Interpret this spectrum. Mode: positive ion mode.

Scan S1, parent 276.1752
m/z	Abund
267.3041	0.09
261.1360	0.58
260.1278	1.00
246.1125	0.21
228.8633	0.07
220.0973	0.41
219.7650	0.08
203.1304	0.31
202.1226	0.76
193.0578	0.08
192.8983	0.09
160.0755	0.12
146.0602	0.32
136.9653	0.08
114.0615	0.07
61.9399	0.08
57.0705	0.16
Ion formula C20H22N+; adduct and structure open. A better scan would help confirm this. Elutes at 372 s.

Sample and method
MS platform: Q Exactive Plus
Study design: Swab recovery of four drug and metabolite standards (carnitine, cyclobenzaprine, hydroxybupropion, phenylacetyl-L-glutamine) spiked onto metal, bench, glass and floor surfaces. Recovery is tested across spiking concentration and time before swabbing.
Sample: material: cyclobenzaprine; run type: standard; dose: 0.01 uM
Dataset: Swabbing Project Massive Documents data
Repository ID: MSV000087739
